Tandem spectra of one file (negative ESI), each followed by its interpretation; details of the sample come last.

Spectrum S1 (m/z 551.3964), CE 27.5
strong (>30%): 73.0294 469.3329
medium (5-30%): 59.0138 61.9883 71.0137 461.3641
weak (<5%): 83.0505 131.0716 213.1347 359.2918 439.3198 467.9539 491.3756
Small ions: 73.0294 C3H5O2-, 71.0137 C3H3O2-, 59.0138 C2H3O2-. Candidate ion formulas, none certain: C33H51N4O3- 0.10.

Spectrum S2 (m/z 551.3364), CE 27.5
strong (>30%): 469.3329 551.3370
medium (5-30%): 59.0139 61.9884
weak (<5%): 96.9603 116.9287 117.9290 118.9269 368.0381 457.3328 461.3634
Small ions: 59.0139 C2H3O2-. Candidate ion formulas, none certain: C26H51N2O8S- 0.10.

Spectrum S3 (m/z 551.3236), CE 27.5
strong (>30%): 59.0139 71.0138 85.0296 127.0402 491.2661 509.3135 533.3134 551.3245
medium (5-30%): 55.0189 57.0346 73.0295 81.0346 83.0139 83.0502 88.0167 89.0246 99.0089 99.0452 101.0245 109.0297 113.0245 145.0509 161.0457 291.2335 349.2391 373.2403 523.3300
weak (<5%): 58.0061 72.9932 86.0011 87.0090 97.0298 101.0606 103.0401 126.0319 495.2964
Precursor loses H2O to 533.3134, C2H2O to 509.3135. Candidate ion formulas, none certain: C30H47O9- 0.63; C31H43N4O5- 0.36. Top candidate: [M-H]- of C30H48O9. Under C30H47O9-: fragments: 533.3134 C30H45O8-, 509.3135 C28H45O8-, 491.2661 C27H39O8-, 349.2391 C21H33O4-, 291.2335 C19H31O2-, 161.0457 C6H9O5-, 145.0509 C6H9O4-, 127.0402 C6H7O3-, 113.0245 C5H5O3-, 109.0297 C6H5O2-, 101.0245 C4H5O3-, 99.0452 C5H7O2-, 99.0089 C4H3O3-, 89.0246 C3H5O3-, 85.0296 C4H5O2-, 83.0502 C5H7O-, 83.0139 C4H3O2-, 81.0346 C5H5O-, 73.0295 C3H5O2-, 71.0138 C3H3O2-, 59.0139 C2H3O2-, 57.0346 C3H5O-, 55.0189 C3H3O-. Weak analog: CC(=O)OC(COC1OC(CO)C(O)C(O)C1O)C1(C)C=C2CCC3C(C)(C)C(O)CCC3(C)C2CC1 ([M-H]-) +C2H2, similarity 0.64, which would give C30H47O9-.

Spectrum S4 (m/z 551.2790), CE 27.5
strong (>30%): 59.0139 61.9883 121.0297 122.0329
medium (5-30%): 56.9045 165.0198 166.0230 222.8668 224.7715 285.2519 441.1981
Small ions: 59.0139 C2H3O2-. Candidate ion formulas, none certain: C28H43N2O7S- 0.13.

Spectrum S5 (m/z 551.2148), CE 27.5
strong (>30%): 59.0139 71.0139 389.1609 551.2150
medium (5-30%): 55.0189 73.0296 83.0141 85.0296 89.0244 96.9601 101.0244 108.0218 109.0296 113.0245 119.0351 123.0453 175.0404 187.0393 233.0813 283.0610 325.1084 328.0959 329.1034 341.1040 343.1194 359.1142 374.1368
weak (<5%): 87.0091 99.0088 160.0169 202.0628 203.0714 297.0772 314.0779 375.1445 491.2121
Tentatively COc1cc(C2c3c(cc(OC)c(O)c3OC)CC(CO)C2COC2OC(CO)C(O)C(O)C2O)ccc1O or a related isomer (C27H36O12, [M-H]-). Estimated probability 0.52.
Annotated peaks: m/z 55.0189 C3H3O-; m/z 59.0139 C2H3O2-; m/z 71.0139 C3H3O2-; m/z 73.0296 C3H5O2-; m/z 83.0141 C4H3O2-; m/z 85.0296 C4H5O2-; m/z 87.0091 C3H3O3-; m/z 89.0244 C3H5O3-; m/z 99.0088 C4H3O3-; m/z 101.0244 C4H5O3-; m/z 108.0218 C6H4O2-•; m/z 109.0296 C6H5O2-; m/z 113.0245 C5H5O3-; m/z 119.0351 C4H7O4-; m/z 123.0453 C7H7O2-; m/z 175.0404 C10H7O3-; m/z 187.0393 C11H7O3-; m/z 203.0714 C12H11O3-; m/z 233.0813 C13H13O4-; m/z 283.0610 C16H11O5-; m/z 297.0772 C17H13O5-; m/z 325.1084 C19H17O5-; m/z 328.0959 C18H16O6-•; m/z 329.1034 C18H17O6-; m/z 341.1040 C19H17O6-; m/z 343.1194 C19H19O6-; m/z 359.1142 C19H19O7-; m/z 374.1368 C20H22O7-•; m/z 375.1445 C20H23O7-; m/z 389.1609 C21H25O7-; m/z 551.2150 C27H35O12- precursor

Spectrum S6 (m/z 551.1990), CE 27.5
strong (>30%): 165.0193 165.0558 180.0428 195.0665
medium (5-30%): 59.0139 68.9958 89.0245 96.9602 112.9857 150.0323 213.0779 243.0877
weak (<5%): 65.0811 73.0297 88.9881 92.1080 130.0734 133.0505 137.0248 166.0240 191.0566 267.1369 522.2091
Small ions: 89.0245 C3H5O3-, 59.0139 C2H3O2-.

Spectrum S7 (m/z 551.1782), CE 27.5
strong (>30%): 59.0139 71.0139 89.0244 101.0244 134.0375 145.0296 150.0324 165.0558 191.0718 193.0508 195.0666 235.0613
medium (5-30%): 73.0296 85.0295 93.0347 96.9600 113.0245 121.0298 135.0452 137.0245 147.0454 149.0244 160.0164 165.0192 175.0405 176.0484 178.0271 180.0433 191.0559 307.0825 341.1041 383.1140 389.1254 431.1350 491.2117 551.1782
Precursor loses C6H10O5 to 389.1254. Small ions: 113.0245 C5H5O3-, 101.0244 C4H5O3-, 93.0347 C6H5O-, 89.0244 C3H5O3-, 85.0295 C4H5O2-, 73.0296 C3H5O2-, 71.0139 C3H3O2-, 59.0139 C2H3O2-. Possible markers: 113.0245 (hexuronic acid or hexose fragment), 89.0244 (lactate). Candidate ion formulas, none certain: C26H31O13- 0.44.

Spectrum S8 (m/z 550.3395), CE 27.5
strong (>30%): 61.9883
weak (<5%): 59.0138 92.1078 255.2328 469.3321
Candidate ion formulas, none certain: C30H48NO8- 0.27.

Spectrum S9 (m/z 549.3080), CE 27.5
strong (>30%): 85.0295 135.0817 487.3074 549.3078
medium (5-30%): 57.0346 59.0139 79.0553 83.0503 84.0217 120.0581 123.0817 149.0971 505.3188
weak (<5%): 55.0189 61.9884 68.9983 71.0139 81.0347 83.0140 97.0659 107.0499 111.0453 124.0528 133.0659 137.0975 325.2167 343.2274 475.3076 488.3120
Precursor loses CO2 to 505.3188. Small ions: 149.0971 C10H13O-, 135.0817 C9H11O-, 123.0817 C8H11O-, 85.0295 C4H5O2-, 83.0503 C5H7O-, 79.0553 C6H7-, 59.0139 C2H3O2-, 57.0346 C3H5O-. Candidate ion formulas, none certain: C30H45O9- 0.33; C31H41N4O5- 0.15.

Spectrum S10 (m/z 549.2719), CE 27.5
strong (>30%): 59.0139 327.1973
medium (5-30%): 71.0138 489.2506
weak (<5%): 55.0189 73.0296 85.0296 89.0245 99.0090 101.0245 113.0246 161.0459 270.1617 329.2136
Best ion formula, uncertain: C29H41O10-. Estimated probability 0.76.
Annotated peaks: m/z 59.0139 C2H3O2-; m/z 71.0138 C3H3O2-; m/z 101.0245 C4H5O3-; m/z 327.1973 C21H27O3-; m/z 489.2506 C27H37O8- (loss of C2H4O2)

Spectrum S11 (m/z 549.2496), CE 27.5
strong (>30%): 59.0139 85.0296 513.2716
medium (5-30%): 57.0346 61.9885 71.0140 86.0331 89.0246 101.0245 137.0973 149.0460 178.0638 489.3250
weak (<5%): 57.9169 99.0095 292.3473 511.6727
Small ions: 149.0460 C5H9O5-, 137.0973 C9H13O-, 101.0245 C4H5O3-, 89.0246 C3H5O3-, 85.0296 C4H5O2-, 71.0140 C3H3O2-, 59.0139 C2H3O2-, 57.0346 C3H5O-. Possible markers: 89.0246 (lactate).

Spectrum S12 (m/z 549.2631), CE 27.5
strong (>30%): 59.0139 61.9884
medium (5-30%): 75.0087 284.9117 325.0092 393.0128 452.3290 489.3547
Small ions: 75.0087 C2H3O3-, 59.0139 C2H3O2-. Candidate ion formulas, none certain: C28H41N2O7S- 0.17.

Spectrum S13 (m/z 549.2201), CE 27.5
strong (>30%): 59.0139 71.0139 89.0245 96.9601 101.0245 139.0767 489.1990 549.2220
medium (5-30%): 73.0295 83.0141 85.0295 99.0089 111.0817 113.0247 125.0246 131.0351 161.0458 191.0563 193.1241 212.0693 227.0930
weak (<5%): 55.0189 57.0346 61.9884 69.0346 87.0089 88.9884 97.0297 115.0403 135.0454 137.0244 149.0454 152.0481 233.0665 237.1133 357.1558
Ion C24H37O14-, likely [M+CH3COO]- of C22H34O12; structure open. Estimated probability 0.74.
Annotated peaks: m/z 59.0139 C2H3O2-; m/z 71.0139 C3H3O2-; m/z 73.0295 C3H5O2-; m/z 83.0141 C4H3O2-; m/z 85.0295 C4H5O2-; m/z 89.0245 C3H5O3-; m/z 97.0297 C5H5O2-; m/z 99.0089 C4H3O3-; m/z 101.0245 C4H5O3-; m/z 111.0817 C7H11O-; m/z 113.0247 C5H5O3-; m/z 115.0403 C5H7O3-; m/z 125.0246 C6H5O3-; m/z 131.0351 C5H7O4-; m/z 139.0767 C8H11O2-; m/z 161.0458 C6H9O5-; m/z 191.0563 C7H11O6-; m/z 193.1241 C12H17O2-; m/z 227.0930 C11H15O5-; m/z 233.0665 C9H13O7-; m/z 237.1133 C13H17O4-; m/z 489.1990 C22H33O12- (loss of C2H4O2); m/z 549.2220 C24H37O14- precursor

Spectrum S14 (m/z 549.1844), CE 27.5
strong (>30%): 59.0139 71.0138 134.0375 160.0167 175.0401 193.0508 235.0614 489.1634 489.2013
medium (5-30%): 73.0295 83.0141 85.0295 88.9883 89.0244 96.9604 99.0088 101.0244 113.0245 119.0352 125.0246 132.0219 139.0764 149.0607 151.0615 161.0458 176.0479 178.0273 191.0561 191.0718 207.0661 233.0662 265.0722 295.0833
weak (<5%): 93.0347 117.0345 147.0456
Precursor loses C2H4O2 to 489.1634. Small ions: 161.0458 C6H9O5-, 151.0615 C5H11O5-, 125.0246 C6H5O3-, 119.0352 C4H7O4-, 113.0245 C5H5O3-, 101.0244 C4H5O3-, 99.0088 C4H3O3-, 89.0244 C3H5O3-, 85.0295 C4H5O2-, 83.0141 C4H3O2-, 73.0295 C3H5O2-, 71.0138 C3H3O2-, 59.0139 C2H3O2-. Possible markers: 89.0244 (lactate).

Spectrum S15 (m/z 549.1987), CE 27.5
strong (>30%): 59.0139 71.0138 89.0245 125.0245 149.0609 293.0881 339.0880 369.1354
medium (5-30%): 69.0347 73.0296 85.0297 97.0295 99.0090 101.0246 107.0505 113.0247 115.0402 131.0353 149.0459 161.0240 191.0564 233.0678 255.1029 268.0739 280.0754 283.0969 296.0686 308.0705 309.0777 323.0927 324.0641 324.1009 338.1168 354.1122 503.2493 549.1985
Precursor loses C6H12O6 to 369.1354. Candidate ion formulas, none certain: C27H33O12- 0.61; C28H29N4O8- 0.10; C28H37O7S2- 0.08. Top candidate: [M-H]- of C27H34O12. Under C27H33O12-: peaks explained: 369.1354 C21H21O6-, 339.0880 C19H15O6-, 323.0927 C19H15O5-, 309.0777 C18H13O5-, 293.0881 C11H17O9-, 283.0969 C17H15O4-, 255.1029 C16H15O3-, 233.0678 C9H13O7-, 191.0564 C7H11O6-, 161.0240 C9H5O3-, 149.0609 C9H9O2-, 149.0459 C5H9O5-, 131.0353 C5H7O4-, 125.0245 C6H5O3-, 115.0402 C5H7O3-, 113.0247 C5H5O3-, 107.0505 C7H7O-, 101.0246 C4H5O3-, 99.0090 C4H3O3-, 97.0295 C5H5O2-, 89.0245 C3H5O3-, 85.0297 C4H5O2-, 73.0296 C3H5O2-, 71.0138 C3H3O2-, 69.0347 C4H5O-, 59.0139 C2H3O2-.

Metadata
Organism listed for the study: Crataegus pinnatifida
Instrument: Q Exactive
Dataset: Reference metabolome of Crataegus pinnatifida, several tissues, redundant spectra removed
